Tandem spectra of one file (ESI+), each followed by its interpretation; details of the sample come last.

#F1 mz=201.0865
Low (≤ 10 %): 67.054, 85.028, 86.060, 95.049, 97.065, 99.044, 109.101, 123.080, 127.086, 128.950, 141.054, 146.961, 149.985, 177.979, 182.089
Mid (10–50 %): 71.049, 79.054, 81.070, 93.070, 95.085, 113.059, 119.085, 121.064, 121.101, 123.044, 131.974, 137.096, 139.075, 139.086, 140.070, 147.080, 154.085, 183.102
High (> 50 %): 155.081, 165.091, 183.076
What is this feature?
Ion C8H13N2O4+, likely [M+H]+ of C8H12N2O4; structure open. Eluted at 0.7 min.
Fragment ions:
67.054 C5H7+
71.049 C4H7O+
79.054 C6H7+
81.070 C6H9+
85.028 C4H5O2+
86.060 C4H8NO+
93.070 C7H9+
95.049 C6H7O+
95.085 C7H11+
97.065 C6H9O+
99.044 C5H7O2+
113.059 C6H9O2+
123.044 C7H7O2+
127.086 C6H11N2O+
139.086 C7H11N2O+
140.070 C7H10NO2+
141.054 C7H9O3+
155.081 C7H11N2O2+
183.076 C8H11N2O3+

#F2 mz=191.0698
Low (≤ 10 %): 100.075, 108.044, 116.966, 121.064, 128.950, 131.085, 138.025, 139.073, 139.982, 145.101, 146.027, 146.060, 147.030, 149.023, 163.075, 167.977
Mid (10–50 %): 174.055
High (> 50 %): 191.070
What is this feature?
Tentative composition C11H11O3+. A better scan would help confirm this. Eluted at 0.6 min.

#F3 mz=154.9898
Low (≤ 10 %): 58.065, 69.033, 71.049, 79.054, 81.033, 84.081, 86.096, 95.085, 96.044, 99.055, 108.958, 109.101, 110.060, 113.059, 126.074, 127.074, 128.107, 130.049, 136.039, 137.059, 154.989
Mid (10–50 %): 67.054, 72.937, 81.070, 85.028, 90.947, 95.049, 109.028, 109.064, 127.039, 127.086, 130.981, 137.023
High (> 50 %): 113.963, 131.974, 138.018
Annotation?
Likely iron adduct ion: FeC4H7N2O+. Eluted at 0.6 min.

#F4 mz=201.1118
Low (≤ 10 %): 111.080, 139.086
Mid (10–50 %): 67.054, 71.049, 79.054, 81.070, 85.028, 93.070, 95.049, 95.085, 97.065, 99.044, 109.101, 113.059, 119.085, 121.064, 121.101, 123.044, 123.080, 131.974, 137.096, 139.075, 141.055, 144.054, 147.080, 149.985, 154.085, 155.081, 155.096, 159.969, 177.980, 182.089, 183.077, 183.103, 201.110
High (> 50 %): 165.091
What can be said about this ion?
Ion C10H17O4+, likely [M+H]+ of C10H16O4; structure open. Eluted at 0.8 min.
Fragment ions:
67.054 C5H7+
71.049 C4H7O+
79.054 C6H7+
81.070 C6H9+
85.028 C4H5O2+
93.070 C7H9+
95.049 C6H7O+
95.085 C7H11+
97.065 C6H9O+
99.044 C5H7O2+
109.101 C8H13+
111.080 C7H11O+
113.059 C6H9O2+
119.085 C9H11+
121.064 C8H9O+
123.044 C7H7O2+
123.080 C8H11O+
137.096 C9H13O+
139.075 C8H11O2+
141.055 C7H9O3+
147.080 C10H11O+
165.091 C10H13O2+
201.110 C10H17O4+ (precursor)

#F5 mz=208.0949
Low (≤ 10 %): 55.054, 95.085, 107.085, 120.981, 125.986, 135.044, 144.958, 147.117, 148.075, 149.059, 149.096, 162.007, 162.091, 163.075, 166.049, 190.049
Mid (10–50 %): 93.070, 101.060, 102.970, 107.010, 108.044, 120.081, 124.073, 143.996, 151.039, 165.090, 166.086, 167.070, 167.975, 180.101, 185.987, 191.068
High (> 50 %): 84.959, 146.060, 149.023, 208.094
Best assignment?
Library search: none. Formula: undetermined. Mass differences fit NH3 to 191.068, CO to 180.101, C2H2O to 166.086, HNCO to 165.090. By mass alone: 162.091 C10H12NO+, 149.096 C10H13O+, 148.075 C9H10NO+, 120.081 C8H10N+, 108.044 C6H6NO+, 107.085 C8H11+, 101.060 C5H9O2+, 95.085 C7H11+, 93.070 C7H9+, 55.054 C4H7+. Eluted at 0.6 min.

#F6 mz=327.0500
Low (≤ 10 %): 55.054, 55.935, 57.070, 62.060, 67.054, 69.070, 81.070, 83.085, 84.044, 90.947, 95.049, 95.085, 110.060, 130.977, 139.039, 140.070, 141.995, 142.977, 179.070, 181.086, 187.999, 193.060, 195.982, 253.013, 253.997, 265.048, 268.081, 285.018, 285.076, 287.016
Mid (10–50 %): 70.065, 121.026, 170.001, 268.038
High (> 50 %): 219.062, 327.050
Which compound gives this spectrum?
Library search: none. Formula: undetermined. By mass alone: 140.070 C7H10NO2+, 95.049 C6H7O+, 70.065 C4H8N+, 69.070 C5H9+, 62.060 C2H8NO+. Eluted at 0.8 min.

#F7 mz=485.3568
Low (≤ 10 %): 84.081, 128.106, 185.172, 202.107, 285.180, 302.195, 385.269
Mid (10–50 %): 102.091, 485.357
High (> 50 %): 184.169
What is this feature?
Tentative composition C26H49N2O6+. Eluted at 0.6 min.
Structure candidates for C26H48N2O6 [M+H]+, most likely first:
CC1(C)CC(O)CC(C)(C)N1CCOC(=O)CCC(=O)OCCN1C(C)(C)CC(O)CC1(C)C (in silico) (0.16)
other (0.84)
Fragment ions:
84.081 C5H10N+
102.091 C5H12NO+
128.106 C7H14NO+
184.169 C11H22NO+
285.180 C14H25N2O4+
385.269 C20H37N2O5+
485.357 C26H49N2O6+ (precursor)

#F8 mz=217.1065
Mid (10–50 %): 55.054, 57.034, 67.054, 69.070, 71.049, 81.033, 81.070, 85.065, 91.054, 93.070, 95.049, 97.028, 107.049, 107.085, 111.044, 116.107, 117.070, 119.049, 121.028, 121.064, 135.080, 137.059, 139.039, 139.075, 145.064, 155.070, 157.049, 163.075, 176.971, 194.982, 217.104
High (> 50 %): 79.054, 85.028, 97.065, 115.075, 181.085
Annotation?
Ion C10H17O5+, likely [M+H]+ of C10H16O5; structure open. Eluted at 0.6 min.
Fragment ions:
55.054 C4H7+
57.034 C3H5O+
67.054 C5H7+
69.070 C5H9+
71.049 C4H7O+
79.054 C6H7+
81.033 C5H5O+
81.070 C6H9+
85.028 C4H5O2+
85.065 C5H9O+
91.054 C7H7+
93.070 C7H9+
95.049 C6H7O+
97.028 C5H5O2+
97.065 C6H9O+
107.049 C7H7O+
107.085 C8H11+
111.044 C6H7O2+
115.075 C6H11O2+
117.070 C9H9+
119.049 C8H7O+
121.028 C7H5O2+
121.064 C8H9O+
135.080 C9H11O+
137.059 C8H9O2+
139.039 C7H7O3+
139.075 C8H11O2+
145.064 C10H9O+
155.070 C8H11O3+
157.049 C7H9O4+
163.075 C10H11O2+
181.085 C10H13O3+
217.104 C10H17O5+ (precursor)

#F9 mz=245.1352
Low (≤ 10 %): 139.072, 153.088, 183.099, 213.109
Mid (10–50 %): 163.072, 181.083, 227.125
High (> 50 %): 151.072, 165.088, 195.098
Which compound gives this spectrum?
Tentative composition C8H17N6O3+. Eluted at 0.7 min.
Structure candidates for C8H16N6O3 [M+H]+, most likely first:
COCNc1nc(NCO)nc(NCOC)n1 (0.30)
COCN(COC)c1nc(N)nc(NCO)n1 (0.18)
other (0.52)
Fragment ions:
163.072 C6H7N6+
165.088 C6H9N6+
181.083 C6H9N6O+
183.099 C6H11N6O+
195.098 C7H11N6O+
213.109 C7H13N6O2+
227.125 C8H15N6O2+

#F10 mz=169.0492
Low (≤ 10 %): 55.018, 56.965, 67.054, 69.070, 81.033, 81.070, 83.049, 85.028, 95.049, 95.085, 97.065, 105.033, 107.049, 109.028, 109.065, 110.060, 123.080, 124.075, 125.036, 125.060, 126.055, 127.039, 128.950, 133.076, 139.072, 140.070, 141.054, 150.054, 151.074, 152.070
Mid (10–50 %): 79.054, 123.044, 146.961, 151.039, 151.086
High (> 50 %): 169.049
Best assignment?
Ion C8H9O4+, likely [M+H]+ of C8H8O4; structure open. Eluted at 0.7 min.
Structure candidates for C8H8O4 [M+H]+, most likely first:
Norcantharidin, O=C1OC(=O)C2C3CCC(O3)C12 (0.09)
5,7,9-trioxatricyclo[6.3.0.02,6]undec-10-en-4-one, O=C1CC2C(O1)OC1OC=CC12 (0.04)
other (0.87)
Fragment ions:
55.018 C3H3O+
67.054 C5H7+
69.070 C5H9+
79.054 C6H7+
81.033 C5H5O+
81.070 C6H9+
83.049 C5H7O+
85.028 C4H5O2+
95.049 C6H7O+
97.065 C6H9O+
105.033 C7H5O+
107.049 C7H7O+
109.028 C6H5O2+
123.044 C7H7O2+
125.060 C7H9O2+
127.039 C6H7O3+
141.054 C7H9O3+
151.039 C8H7O3+
169.049 C8H9O4+ (precursor)

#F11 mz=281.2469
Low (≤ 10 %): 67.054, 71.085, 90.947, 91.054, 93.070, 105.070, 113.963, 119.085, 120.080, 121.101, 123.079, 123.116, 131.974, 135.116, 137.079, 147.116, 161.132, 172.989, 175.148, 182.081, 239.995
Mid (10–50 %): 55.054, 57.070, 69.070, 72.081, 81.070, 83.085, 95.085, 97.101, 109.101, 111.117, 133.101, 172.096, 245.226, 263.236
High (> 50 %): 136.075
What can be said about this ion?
Composition C18H33O2+; not identified further. Eluted at 0.6 min.
Fragment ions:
55.054 C4H7+
57.070 C4H9+
67.054 C5H7+
69.070 C5H9+
71.085 C5H11+
81.070 C6H9+
83.085 C6H11+
91.054 C7H7+
93.070 C7H9+
95.085 C7H11+
97.101 C7H13+
105.070 C8H9+
109.101 C8H13+
111.117 C8H15+
119.085 C9H11+
123.079 C8H11O+
123.116 C9H15+
133.101 C10H13+
135.116 C10H15+
147.116 C11H15+
245.226 C18H29+
263.236 C18H31O+

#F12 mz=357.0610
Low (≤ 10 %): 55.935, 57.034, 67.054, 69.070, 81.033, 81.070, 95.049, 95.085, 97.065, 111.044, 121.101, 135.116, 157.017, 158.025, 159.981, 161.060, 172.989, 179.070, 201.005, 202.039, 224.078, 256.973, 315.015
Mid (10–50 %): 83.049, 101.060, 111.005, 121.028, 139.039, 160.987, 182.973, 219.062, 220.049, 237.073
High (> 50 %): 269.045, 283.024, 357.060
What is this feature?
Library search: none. Formula: undetermined. By mass alone: 139.039 C7H7O3+, 111.044 C6H7O2+, 101.060 C5H9O2+, 97.065 C6H9O+, 95.085 C7H11+, 95.049 C6H7O+, 83.049 C5H7O+, 81.070 C6H9+, 81.033 C5H5O+, 69.070 C5H9+, 57.034 C3H5O+. Eluted at 0.7 min.

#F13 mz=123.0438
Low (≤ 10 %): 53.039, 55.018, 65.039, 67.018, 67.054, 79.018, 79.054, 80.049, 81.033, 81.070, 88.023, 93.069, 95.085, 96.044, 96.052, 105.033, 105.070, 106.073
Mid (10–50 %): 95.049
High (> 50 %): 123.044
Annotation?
Tentative composition C7H7O2+. Eluted at 0.7 min.
Fragment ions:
53.039 C4H5+
55.018 C3H3O+
65.039 C5H5+
67.018 C4H3O+
67.054 C5H7+
79.018 C5H3O+
79.054 C6H7+
81.033 C5H5O+
95.049 C6H7O+
105.033 C7H5O+
123.044 C7H7O2+ (precursor)

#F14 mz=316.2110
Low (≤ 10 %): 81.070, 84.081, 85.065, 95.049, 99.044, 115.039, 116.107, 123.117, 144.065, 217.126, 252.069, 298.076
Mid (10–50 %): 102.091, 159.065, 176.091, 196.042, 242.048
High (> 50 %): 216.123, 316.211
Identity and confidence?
[M+H]+ of C16H29NO5; best candidate, uncertain: COC(=O)CCC(=O)OCCN1C(C)(C)CC(O)CC1(C)C. Eluted at 0.8 min.
Structure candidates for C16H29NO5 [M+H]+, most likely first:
COC(=O)CCC(=O)OCCN1C(C)(C)CC(O)CC1(C)C (0.63)
C=C(CC(=O)OC)OOCCN1C(C)(C)CC(O)CC1(C)C (0.06)
COC(=O)CCC(=O)OCCN1C(C)(C)CCC(O)C1(C)C (0.03)
other (0.28)
Fragment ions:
85.065 C5H9O+
102.091 C5H12NO+
115.039 C5H7O3+
123.117 C9H15+
159.065 C7H11O4+
176.091 C7H14NO4+
216.123 C10H18NO4+
316.211 C16H30NO5+ (precursor)

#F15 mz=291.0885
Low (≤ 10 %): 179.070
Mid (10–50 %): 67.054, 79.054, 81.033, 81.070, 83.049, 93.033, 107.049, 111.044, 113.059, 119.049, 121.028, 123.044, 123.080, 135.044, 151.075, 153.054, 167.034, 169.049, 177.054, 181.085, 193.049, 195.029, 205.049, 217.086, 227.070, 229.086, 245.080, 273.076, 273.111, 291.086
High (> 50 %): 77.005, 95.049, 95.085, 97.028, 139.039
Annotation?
Ion C12H19O6S+, likely [M+H]+ of C12H18O6S; structure open. Eluted at 0.7 min.
Fragment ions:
67.054 C5H7+
77.005 C2H5OS+
79.054 C6H7+
81.033 C5H5O+
81.070 C6H9+
83.049 C5H7O+
93.033 C6H5O+
95.049 C6H7O+
95.085 C7H11+
97.028 C5H5O2+
107.049 C7H7O+
111.044 C6H7O2+
113.059 C6H9O2+
119.049 C8H7O+
121.028 C7H5O2+
123.044 C7H7O2+
123.080 C8H11O+
135.044 C8H7O2+
139.039 C7H7O3+
151.075 C9H11O2+
153.054 C8H9O3+
167.034 C8H7O4+
169.049 C8H9O4+
177.054 C10H9O3+
179.070 C10H11O3+
181.085 C10H13O3+
193.049 C10H9O4+
195.029 C9H7O5+
205.049 C11H9O4+
291.086 C12H19O6S+ (precursor)

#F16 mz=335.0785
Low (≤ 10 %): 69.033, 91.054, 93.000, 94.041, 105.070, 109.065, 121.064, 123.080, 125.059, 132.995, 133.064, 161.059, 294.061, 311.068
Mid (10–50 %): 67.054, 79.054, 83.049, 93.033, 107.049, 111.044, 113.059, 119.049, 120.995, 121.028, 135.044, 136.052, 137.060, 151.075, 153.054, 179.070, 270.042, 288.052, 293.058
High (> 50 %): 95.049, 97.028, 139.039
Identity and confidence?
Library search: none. Tentative formulas, best first: C13H19O8S+, score 0.40; C16H16ClN2O4+, score 0.11. By mass alone: 153.054 C8H9O3+, 139.039 C7H7O3+, 137.060 C8H9O2+, 125.059 C7H9O2+, 123.080 C8H11O+, 121.064 C8H9O+, 113.059 C6H9O2+, 111.044 C6H7O2+, 109.065 C7H9O+, 107.049 C7H7O+, 105.070 C8H9+, 97.028 C5H5O2+, 95.049 C6H7O+, 93.033 C6H5O+, 91.054 C7H7+, 83.049 C5H7O+, 79.054 C6H7+, 69.033 C4H5O+, 67.054 C5H7+. Eluted at 0.7 min.

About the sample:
Source: Alternaria
Mass spectrometer: Q Exactive
Study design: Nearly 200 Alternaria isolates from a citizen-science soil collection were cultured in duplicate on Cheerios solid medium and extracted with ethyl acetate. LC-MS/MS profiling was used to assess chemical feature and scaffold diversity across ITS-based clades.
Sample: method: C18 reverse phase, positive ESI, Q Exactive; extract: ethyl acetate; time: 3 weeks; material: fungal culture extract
Study: Chemical and Genetic Fungal Diversity
Tags: LCMS, ALTERNARIA
